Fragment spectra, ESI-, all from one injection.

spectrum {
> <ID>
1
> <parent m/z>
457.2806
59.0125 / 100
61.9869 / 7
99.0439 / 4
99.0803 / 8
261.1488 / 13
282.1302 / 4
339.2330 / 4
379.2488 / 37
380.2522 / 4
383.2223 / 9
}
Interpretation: Best ion formula, uncertain: C24H41O8-. CE 27.5.

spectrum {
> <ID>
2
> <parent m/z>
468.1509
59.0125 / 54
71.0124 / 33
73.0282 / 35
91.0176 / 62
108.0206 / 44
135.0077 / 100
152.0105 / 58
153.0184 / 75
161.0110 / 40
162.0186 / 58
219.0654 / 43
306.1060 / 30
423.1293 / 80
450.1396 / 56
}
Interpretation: Neutral losses: CH3NO to 423.1293. Fragments with one fitting formula: 108.0206 C4H2N3O-. CE 27.5.

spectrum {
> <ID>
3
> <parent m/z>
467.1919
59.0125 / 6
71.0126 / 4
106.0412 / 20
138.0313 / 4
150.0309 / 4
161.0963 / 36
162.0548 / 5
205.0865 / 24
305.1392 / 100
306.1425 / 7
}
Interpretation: Neutral losses: C6H10O5 to 305.1392. Fragments with one fitting formula: 106.0412 C5H4N3-. CE 27.5.

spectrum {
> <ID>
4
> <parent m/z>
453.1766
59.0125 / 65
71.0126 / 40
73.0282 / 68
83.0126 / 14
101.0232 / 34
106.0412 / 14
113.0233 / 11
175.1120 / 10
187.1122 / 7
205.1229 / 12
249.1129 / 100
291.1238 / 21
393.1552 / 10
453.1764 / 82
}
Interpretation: Neutral losses: C6H10O5 to 291.1238. Fragments with one fitting formula: 106.0412 C5H4N3-. CE 27.5.

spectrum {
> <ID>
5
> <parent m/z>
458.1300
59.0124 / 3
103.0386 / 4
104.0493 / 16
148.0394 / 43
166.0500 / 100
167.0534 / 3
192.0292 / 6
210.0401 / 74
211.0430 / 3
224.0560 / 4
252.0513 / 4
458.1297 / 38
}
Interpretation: Not annotated. CE 27.5.

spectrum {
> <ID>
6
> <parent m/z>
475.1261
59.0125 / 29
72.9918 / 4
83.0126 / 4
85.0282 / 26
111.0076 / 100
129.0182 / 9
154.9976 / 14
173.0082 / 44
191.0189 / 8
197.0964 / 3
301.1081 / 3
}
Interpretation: Tentative formulas, best first: C24H19N4O7- 0.14. CE 27.5.

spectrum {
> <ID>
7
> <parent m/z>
477.1033
59.0125 / 26
125.0234 / 23
145.0284 / 10
243.0294 / 41 [C13H7O5-]
257.0450 / 14 [C14H9O5-]
270.0166 / 11
271.0245 / 42
271.0606 / 78
285.0404 / 25 [C15H9O6- loss of C7H12O6]
301.0715 / 16 [C16H13O6- loss of C6H8O6]
314.0430 / 53 [C16H10O7-•]
315.0492 / 11
315.0870 / 11 [C17H15O6- loss of C5H6O6]
477.1032 / 100 [precursor]
}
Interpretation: Ion formula C22H21O12-; adduct and structure open. Class: Flavonoids. CE 27.5.

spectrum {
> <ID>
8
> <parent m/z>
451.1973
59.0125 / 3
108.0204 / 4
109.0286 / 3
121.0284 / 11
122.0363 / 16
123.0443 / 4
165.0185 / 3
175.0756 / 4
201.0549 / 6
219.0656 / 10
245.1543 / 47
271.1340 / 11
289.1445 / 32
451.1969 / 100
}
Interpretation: Neutral losses: C6H10O5 to 289.1445, C6H12O6 to 271.1340. Fragments with one fitting formula: 122.0363 C5H4N3O-, 108.0204 C4H2N3O-. CE 27.5.

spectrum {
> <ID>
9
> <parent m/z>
461.2310
59.0124 / 16
61.9870 / 4
71.0489 / 3
78.9577 / 10
110.9842 / 9
113.0960 / 4
185.0215 / 8 [C4H10O6P-]
235.1699 / 20 [C15H23O2-]
275.2015 / 28 [C18H27O2- loss of C4H11O6P]
293.2122 / 100 [C18H29O3- loss of C4H9O5P]
294.2159 / 9
461.2323 / 14 [precursor]
}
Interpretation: C22H38O8P-; most likely C22H39O8P as [M-H]-. No structure assigned. Class: Glycerophospholipids. CE 27.5.
Structure candidates for C22H39O8P [M-H]-, most likely first: 0.15 CCC=CCC1OC1CC=CCCCCCCCC(=O)OCC(O)COP(=O)(O)OC (in silico); 0.07 CCCCCC(=O)C=CC=CCCCCCCCC(=O)OCC(O)COP(=O)(O)OC (in silico); 0.78 something else

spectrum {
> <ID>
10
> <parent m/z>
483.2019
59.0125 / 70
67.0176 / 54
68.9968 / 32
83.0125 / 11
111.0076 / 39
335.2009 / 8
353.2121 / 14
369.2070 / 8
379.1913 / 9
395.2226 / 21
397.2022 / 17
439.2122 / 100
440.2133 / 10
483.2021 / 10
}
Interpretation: C27H31O8-; most likely C27H32O8 as [M-H]-. No structure assigned. CE 27.5.

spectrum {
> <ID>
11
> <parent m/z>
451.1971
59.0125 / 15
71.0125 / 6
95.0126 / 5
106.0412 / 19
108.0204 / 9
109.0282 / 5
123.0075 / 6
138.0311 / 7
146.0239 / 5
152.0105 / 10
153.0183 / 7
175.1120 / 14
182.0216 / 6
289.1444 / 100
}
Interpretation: Neutral losses: C6H10O5 to 289.1444. Fragments with one fitting formula: 138.0311 C5H4N3O2-, 108.0204 C4H2N3O-, 106.0412 C5H4N3-. CE 27.5.

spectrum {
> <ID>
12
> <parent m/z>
455.1556
59.0125 / 48
71.0125 / 24
89.0231 / 16
101.0232 / 16
113.0232 / 10
122.0364 / 10
203.1070 / 11
221.1178 / 21 [C13H17O3-]
231.1019 / 10
249.1129 / 10 [C14H17O4-]
383.1707 / 75 [C19H27O8- loss of C2O3]
411.1656 / 100 [C20H27O9- loss of CO2]
412.1699 / 9
455.1556 / 69 [precursor]
}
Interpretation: C21H27O11-; most likely C21H28O11 as [M-H]-. No structure assigned. CE 27.5.
Structure candidates for C21H28O11 [M-H]-, most likely first: 0.14 C=Cc1ccc(C2OCC3OC(OC4OC(CO)C(O)C(O)C4O)C(O)C(O)C3O2)cc1; 0.06 CC#CC1(O)C(O)C(O)C(COC2OC(CO)C(O)C(O)C2O)OC1(O)c1ccccc1; 0.06 OCC1OC(OCC2OC(O)(CC#Cc3ccccc3)C(O)C(O)C2O)C(O)C(O)C1O; 0.74 something else

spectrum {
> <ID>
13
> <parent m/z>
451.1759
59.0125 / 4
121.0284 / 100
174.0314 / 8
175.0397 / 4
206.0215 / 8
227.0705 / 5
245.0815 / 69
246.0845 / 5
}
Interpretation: C26H27O7-; most likely C26H28O7 as [M-H]-. No structure assigned. CE 27.5.

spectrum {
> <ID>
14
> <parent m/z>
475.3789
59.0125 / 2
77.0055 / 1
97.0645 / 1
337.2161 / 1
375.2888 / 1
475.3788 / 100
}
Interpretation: Best ion formula, uncertain: C30H51O4-. CE 27.5.

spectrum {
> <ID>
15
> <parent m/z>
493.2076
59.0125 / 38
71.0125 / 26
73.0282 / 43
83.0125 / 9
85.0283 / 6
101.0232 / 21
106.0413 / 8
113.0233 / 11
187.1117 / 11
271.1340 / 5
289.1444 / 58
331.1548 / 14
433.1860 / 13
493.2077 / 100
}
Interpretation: Neutral losses: C6H10O5 to 331.1548. Fragments with one fitting formula: 106.0413 C5H4N3-. CE 27.5.

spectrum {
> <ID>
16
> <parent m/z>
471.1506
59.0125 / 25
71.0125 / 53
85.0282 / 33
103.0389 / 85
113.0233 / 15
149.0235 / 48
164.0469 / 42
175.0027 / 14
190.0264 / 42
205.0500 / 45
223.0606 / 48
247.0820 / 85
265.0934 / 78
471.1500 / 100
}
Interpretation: Ion formula C21H27O12-; adduct and structure open. CE 27.5.

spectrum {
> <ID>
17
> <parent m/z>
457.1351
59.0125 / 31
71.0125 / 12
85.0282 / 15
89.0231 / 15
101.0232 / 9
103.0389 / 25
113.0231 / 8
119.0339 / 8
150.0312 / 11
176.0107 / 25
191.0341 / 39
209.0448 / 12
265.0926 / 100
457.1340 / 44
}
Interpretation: Likely metal adduct ion. CE 27.5.

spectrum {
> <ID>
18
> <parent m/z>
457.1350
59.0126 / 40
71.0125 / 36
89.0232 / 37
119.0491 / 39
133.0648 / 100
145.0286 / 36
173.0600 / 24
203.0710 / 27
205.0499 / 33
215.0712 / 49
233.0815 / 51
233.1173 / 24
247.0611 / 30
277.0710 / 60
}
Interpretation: Neutral losses: C6H12O6 to 277.0710. CE 27.5.

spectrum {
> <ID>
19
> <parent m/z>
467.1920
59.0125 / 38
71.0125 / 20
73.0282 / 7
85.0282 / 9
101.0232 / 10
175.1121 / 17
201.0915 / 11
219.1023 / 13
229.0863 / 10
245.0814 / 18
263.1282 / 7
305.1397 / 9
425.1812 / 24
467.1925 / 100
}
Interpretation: Ion formula C23H31O10-; adduct and structure open. CE 27.5.

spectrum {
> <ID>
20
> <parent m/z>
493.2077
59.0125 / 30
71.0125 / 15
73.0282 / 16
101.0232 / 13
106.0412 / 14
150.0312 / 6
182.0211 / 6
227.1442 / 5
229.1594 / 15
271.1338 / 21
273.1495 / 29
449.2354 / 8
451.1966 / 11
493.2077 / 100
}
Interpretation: Fragments with one fitting formula: 150.0312 C6H4N3O2-, 106.0412 C5H4N3-. CE 27.5.

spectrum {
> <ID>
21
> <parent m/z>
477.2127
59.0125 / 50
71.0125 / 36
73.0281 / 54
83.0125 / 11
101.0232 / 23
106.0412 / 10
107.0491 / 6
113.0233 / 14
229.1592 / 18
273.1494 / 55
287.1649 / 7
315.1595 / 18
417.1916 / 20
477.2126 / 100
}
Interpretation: Neutral losses: C2H4O2 to 417.1916, C6H10O5 to 315.1595. Fragments with one fitting formula: 106.0412 C5H4N3-. CE 27.5.

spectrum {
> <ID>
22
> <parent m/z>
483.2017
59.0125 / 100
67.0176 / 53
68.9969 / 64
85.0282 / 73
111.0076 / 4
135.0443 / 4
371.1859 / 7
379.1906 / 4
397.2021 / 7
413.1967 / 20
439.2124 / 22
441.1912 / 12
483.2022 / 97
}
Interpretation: C27H31O8-; most likely C27H32O8 as [M-H]-. No structure assigned. CE 27.5.

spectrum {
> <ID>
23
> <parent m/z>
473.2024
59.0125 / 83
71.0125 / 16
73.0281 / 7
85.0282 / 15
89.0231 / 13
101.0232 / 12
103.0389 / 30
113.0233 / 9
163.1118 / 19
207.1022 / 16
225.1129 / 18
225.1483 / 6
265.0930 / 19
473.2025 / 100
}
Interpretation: C22H33O11-; most likely C22H34O11 as [M-H]-. No structure assigned. CE 27.5.

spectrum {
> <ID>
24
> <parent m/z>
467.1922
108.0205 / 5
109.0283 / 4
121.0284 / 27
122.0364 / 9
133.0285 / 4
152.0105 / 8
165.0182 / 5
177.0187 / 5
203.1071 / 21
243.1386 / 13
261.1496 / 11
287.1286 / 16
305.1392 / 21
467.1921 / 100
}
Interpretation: Neutral losses: C6H10O5 to 305.1392, C6H12O6 to 287.1286. Fragments with one fitting formula: 122.0364 C5H4N3O-, 108.0205 C4H2N3O-. CE 27.5.

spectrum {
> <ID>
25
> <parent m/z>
471.1501
59.0124 / 13
71.0126 / 9
85.0282 / 12
89.0231 / 8
101.0230 / 6
103.0389 / 28
149.0234 / 21
164.0471 / 15 [C9H8O3-•]
190.0258 / 14
205.0499 / 17 [C11H9O4-]
206.0575 / 7
223.0607 / 19 [C11H11O5-]
265.0931 / 100 [C10H17O8-]
471.1501 / 66 [precursor]
}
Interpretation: Tentatively COc1cc(C=CC(=O)OCC2OC(OC(C)(C)C(=O)O)C(O)C(O)C2O)cc(OC)c1O or a related isomer (C21H28O12, [M-H]-). Class: Cinnamic acids and derivatives. CE 27.5.
Structure candidates for C21H28O12 [M-H]-, most likely first: 0.66 COc1cc(C=CC(=O)OCC2OC(OC(C)(C)C(=O)O)C(O)C(O)C2O)cc(OC)c1O; 0.34 something else

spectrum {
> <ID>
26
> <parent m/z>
475.3791
59.0125 / 1
81.0696 / 1
375.2901 / 15 [C24H39O3- loss of C6H12O]
376.2928 / 2
445.3581 / 1
475.3788 / 100 [precursor]
}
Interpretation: C30H51O4-; most likely C30H52O4 as [M-H]-. No structure assigned. CE 27.5.

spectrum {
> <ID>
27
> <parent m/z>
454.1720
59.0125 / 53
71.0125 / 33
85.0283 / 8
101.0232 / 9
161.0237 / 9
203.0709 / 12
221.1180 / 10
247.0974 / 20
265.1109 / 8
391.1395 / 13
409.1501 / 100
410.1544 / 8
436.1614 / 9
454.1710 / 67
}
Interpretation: Neutral losses: CH3NO to 409.1501. CE 27.5.

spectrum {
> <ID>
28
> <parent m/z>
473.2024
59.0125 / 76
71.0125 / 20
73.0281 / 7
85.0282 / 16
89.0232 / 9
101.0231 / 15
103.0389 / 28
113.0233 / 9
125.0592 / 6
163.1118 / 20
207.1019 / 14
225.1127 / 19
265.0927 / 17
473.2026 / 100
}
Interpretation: C22H33O11-; most likely C22H34O11 as [M-H]-. No structure assigned. CE 27.5.

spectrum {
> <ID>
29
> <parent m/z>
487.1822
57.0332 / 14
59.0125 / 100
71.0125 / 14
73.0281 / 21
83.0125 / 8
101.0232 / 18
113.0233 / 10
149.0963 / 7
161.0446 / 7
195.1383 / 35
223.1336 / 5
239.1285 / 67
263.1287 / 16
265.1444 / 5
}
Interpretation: C22H31O12-; most likely C22H32O12 as [M-H]-. No structure assigned. CE 27.5.

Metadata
Study organism: Citrus trifoliata
MS platform: Q Exactive
Project: Reference metabolome of Citrus trifoliata, several tissues, redundant spectra removed
